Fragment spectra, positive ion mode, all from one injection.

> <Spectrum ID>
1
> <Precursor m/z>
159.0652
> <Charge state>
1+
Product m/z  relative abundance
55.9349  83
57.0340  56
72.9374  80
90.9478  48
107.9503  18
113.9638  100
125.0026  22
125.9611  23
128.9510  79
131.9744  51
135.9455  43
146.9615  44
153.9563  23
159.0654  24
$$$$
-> Ion formula probably C7H11O4+. A better scan would help confirm this. Some main peaks are unassigned, so the spectrum may be mixed. RT = 2 s

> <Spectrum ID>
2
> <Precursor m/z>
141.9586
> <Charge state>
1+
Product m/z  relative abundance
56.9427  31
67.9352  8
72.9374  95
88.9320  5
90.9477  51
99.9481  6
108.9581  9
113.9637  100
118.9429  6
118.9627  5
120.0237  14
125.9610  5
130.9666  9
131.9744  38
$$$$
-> Reads as inorganic or metal-containing ion. RT = 3 s

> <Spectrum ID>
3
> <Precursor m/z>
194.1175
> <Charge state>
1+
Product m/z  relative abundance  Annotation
58.0656  16  C3H8N+
107.0490  3  C7H7O+
135.0441  59  C8H7O2+
136.0477  2
194.1176  100  C11H16NO2+ (precursor)
$$$$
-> Tentatively (4-carboxyphenyl)methyl-trimethylazanium, C[N+](C)(C)Cc1ccc(C(=O)O)cc1 (C11H16NO2, [M]+). RT = 3 s.
Chance of each structure for C11H16NO2 [M]+: (4-carboxyphenyl)methyl-trimethylazanium, C[N+](C)(C)Cc1ccc(C(=O)O)cc1: 58%; (3-carboxyphenyl)methyl-trimethylazanium, C[N+](C)(C)Cc1cccc(C(=O)O)c1: 6%; none of these: 36%

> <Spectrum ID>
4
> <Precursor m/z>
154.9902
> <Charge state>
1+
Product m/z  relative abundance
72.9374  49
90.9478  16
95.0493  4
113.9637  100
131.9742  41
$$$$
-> Reads as inorganic or metal-containing ion. RT = 3 s

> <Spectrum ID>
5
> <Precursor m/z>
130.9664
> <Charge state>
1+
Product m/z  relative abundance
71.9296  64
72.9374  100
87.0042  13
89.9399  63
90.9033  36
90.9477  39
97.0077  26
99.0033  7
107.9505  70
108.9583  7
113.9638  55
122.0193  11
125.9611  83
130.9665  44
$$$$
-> Probably not a sample metabolite as such: iron adduct ion, FeC2H5NO2+. RT = 4 s

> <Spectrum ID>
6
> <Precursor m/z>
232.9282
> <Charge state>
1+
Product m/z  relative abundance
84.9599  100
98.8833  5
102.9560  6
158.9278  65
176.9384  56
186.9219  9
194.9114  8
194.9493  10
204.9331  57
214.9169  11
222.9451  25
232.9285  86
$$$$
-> Reads as inorganic or metal-containing ion. RT = 4 s

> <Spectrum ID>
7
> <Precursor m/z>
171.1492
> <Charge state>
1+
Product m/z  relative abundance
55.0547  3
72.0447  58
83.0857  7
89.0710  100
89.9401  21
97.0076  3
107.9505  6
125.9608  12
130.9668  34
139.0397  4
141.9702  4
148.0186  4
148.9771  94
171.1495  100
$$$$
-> Tentatively 3-Cyclohexyl-1,1-dimethylurea, CN(C)C(=O)NC1CCCCC1 (C9H18N2O, [M+H]+). RT = 4 s

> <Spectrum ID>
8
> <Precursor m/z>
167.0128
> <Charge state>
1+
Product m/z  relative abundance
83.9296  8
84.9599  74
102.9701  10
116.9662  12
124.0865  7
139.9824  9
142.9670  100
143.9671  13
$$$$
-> Reads as inorganic or metal-containing ion. A better scan would help confirm this. RT = 7 s

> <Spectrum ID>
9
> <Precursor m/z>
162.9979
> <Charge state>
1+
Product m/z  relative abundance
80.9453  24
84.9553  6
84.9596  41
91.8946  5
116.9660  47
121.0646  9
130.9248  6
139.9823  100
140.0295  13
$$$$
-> Reads as inorganic or metal-containing ion. RT = 8 s

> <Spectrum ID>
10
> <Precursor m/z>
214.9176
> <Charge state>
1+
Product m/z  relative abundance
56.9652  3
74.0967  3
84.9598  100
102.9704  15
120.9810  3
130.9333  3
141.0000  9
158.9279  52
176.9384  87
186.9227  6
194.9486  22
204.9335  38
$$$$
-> Reads as inorganic or metal-containing ion. RT = 8 s

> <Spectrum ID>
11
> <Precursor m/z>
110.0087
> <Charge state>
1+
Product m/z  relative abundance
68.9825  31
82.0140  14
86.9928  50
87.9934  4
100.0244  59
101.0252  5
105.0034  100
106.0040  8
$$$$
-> Probably not a sample metabolite as such: magnesium adduct ion, MgC3H4NO2+. RT = 12 s

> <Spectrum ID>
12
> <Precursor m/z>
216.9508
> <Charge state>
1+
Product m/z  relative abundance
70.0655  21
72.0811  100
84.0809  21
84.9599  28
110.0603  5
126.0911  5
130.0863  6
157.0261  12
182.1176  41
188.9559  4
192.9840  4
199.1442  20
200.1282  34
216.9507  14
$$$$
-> Reads as inorganic or metal-containing ion. A better scan would help confirm this. RT = 13 s

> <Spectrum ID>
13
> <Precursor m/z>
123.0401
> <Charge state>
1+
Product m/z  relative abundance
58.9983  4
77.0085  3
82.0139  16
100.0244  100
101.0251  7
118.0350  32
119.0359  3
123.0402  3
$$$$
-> Probably not a sample metabolite as such: magnesium adduct ion, MgC4H7N2O+. RT = 13 s

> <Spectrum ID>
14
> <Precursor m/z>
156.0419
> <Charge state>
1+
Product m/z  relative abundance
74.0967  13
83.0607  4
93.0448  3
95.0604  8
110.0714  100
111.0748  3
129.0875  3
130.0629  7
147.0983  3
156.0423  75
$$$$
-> Reads as inorganic or metal-containing ion. A better scan would help confirm this. RT = 13 s

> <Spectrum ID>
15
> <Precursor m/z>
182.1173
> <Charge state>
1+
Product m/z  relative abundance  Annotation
70.0655  7  C4H8N+
72.0811  6  C4H10N+
84.0808  3  C5H10N+
95.0602  1
110.0601  21  C6H8NO+
113.0597  2  C6H9O2+
114.8930  2
153.1016  1
158.9720  6
164.1072  3  C10H14NO+
164.9293  1
165.1023  2
176.9828  4
182.1174  100  C10H16NO2+ (precursor)
$$$$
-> Ion formula probably C10H16NO2+. RT = 14 s

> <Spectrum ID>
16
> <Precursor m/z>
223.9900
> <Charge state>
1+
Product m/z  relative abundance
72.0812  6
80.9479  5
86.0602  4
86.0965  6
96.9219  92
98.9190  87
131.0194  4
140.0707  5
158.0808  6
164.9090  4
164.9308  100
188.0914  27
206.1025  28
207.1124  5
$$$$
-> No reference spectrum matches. No confident formula. RT = 14 s

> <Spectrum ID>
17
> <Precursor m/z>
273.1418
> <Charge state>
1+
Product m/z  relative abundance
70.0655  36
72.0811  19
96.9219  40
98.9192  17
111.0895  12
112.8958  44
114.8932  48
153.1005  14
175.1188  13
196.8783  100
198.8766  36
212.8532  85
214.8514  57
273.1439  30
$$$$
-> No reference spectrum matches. No confident formula. Losses from the precursor: C6H10O5 to 111.0895. By mass alone: 72.0811 C4H10N+, 70.0655 C4H8N+. Commonly read as 70.0655 (proline immonium), though other structures fit. RT = 14 s

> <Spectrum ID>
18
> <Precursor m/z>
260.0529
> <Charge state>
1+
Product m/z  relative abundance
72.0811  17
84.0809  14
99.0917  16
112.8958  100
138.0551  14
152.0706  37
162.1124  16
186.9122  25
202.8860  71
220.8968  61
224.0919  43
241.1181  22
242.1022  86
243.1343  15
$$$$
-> Composition C6H15NO8P+; not identified further. A better scan would help confirm this. Some main peaks are unassigned, so the spectrum may be mixed. RT = 16 s

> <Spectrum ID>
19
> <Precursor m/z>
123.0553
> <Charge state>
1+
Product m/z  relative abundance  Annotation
68.0498  2
80.0497  8  C5H6N+
81.0449  90  C4H5N2+
82.0139  3
82.0482  2
95.0496  9
95.0604  50  C5H7N2+
96.0444  16  C5H6NO+
99.0554  4
100.0244  14
118.0351  4
123.0553  100  C6H7N2O+ (precursor)
$$$$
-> C6H7N2O+; most likely C6H6N2O as [M+H]+. No structure assigned. RT = 16 s.
Chance of each structure: 2-Acetylpyrazine, CC(=O)c1cnccn1 as [M+H]+: 40%; imidazole propionate, O=C(O)CCc1c[nH]cn1 as [M+H-H2O]+: 7%; none of these: 53%

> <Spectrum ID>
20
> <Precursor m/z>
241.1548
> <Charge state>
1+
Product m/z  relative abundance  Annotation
70.0655  55  C4H8N+
72.0811  58  C4H10N+
84.0809  100  C5H10N+
97.0762  30  C5H9N2+
114.8931  41
129.1024  17  C6H13N2O+
147.0765  17  C5H11N2O3+
152.0705  16  C8H10NO2+
153.1022  29  C8H13N2O+
169.0976  16  C8H13N2O2+
171.1129  35  C8H15N2O2+
183.1131  21  C9H15N2O2+
225.1234  50  C11H17N2O3+
226.0682  24
$$$$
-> Ion formula probably C12H21N2O3+. RT = 16 s

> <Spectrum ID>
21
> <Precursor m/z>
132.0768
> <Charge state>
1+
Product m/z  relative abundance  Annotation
72.0447  3
72.0811  11
85.0842  2
86.0965  5
87.0554  3
90.0550  100  C3H8NO2+
91.0583  2
114.0663  2
114.0914  17
115.0946  2
132.0768  55  C4H10N3O2+ (precursor)
$$$$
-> [M+H]+ of C4H9N3O2, probably Creatine, CN(CC(=O)O)C(=N)N. Likely class: Carboxylic acids and derivatives. RT = 17 s.
Chance of each structure for C4H9N3O2 [M+H]+: Creatine, CN(CC(=O)O)C(=N)N: 82%; none of these: 18%

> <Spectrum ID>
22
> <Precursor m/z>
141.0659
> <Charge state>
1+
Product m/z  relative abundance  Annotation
81.0449  24  C4H5N2+
95.0604  15  C5H7N2+
96.0444  9  C5H6NO+
117.9905  3
123.0553  100  C6H7N2O+
123.0914  4
124.0393  7  C6H6NO2+
124.0589  3
136.0011  2
141.0657  27  C6H9N2O2+ (precursor)
$$$$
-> Tentatively imidazole propionate, O=C(O)CCc1c[nH]cn1 (C6H8N2O2, [M+H]+). Likely class: Azoles. RT = 17 s.
Chance of each structure for C6H8N2O2 [M+H]+: imidazole propionate, O=C(O)CCc1c[nH]cn1: 52%; 2-(1,2-dihydropyrazin-2-yl)acetic acid, O=C(O)CC1C=NC=CN1: 5%; none of these: 43%

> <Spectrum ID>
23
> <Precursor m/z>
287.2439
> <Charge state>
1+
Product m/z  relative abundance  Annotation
72.0811  5  C4H10N+
96.9218  8
99.0917  3
100.0757  100  C5H10NO+
112.8959  5
171.1493  85  C9H19N2O+
172.1531  4
212.8519  2
269.2334  5  C14H29N4O+
287.2438  20  C14H31N4O2+ (precursor)
$$$$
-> [M+H]+ of C14H30N4O2, probably N1,N12-Diacetylspermine, CC(=O)NCCCNCCCCNCCCNC(C)=O. RT = 17 s.
Chance of each structure for C14H30N4O2 [M+H]+: N1,N12-Diacetylspermine, CC(=O)NCCCNCCCCNCCCNC(C)=O: 73%; none of these: 27%

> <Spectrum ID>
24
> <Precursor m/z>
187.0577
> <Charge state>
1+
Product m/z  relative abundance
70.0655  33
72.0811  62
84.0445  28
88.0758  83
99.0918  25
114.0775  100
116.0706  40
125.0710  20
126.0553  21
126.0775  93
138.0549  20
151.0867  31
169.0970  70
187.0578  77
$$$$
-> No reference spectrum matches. No confident formula. By mass alone: 84.0445 C4H6NO+. Commonly read as 84.0445 (glutamate or glutamine fragment), though other structures fit. RT = 18 s

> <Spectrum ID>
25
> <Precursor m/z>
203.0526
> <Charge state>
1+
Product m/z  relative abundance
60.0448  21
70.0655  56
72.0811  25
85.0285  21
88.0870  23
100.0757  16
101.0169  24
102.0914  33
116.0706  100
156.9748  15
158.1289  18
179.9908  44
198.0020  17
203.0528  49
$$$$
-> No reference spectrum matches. No confident formula. By mass alone: 60.0448 C2H6NO+. RT = 18 s

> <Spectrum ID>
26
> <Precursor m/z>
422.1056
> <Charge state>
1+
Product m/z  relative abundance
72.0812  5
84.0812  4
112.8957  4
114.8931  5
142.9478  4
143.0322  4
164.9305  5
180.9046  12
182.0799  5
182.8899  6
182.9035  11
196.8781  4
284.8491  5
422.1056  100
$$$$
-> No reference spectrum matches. No confident formula. By mass alone: 84.0812 C5H10N+, 72.0812 C4H10N+. Commonly read as 84.0812 (lysine or pipecolate immonium), though other structures fit. RT = 18 s

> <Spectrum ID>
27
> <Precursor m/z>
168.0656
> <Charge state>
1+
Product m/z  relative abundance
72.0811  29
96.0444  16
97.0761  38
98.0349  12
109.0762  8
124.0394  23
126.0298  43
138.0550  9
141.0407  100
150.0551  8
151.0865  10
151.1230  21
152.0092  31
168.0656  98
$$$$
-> Ion formula probably C8H10NO3+. RT = 18 s

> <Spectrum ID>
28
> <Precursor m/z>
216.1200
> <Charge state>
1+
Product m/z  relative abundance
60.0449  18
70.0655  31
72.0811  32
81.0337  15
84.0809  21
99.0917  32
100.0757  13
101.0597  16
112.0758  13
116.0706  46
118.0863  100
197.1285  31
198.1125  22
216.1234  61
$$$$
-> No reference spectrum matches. No confident formula. By mass alone: 118.0863 C5H12NO2+, 72.0811 C4H10N+, 60.0449 C2H6NO+. RT = 19 s

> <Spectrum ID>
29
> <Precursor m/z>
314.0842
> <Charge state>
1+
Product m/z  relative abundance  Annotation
70.0655  33  C4H8N+
72.0811  62  C4H10N+
84.0809  24  C5H10N+
88.0397  11  C3H6NO2+
114.0374  16
116.0706  28  C5H10NO2+
129.1025  9
168.0843  42
185.1107  49
226.0685  12  C8H13NNaO5+
296.0751  16  C11H15NNaO7+
296.1621  10
297.1457  10
314.0857  100  C11H17NNaO8+ (precursor)
$$$$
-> Ion formula probably C11H17NNaO8+. Another ion of the same compound would help confirm this. RT = 20 s

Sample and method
Species: Homo sapiens
Mass spectrometer: Q Exactive
Study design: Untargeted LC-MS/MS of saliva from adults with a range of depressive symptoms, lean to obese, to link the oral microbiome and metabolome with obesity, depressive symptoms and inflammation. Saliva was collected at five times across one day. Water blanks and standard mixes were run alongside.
Material: saliva
Extract: 80% methanol
Time: waking
Data set: SEED - Saliva Dataset
Keywords: saliva, human, SEED
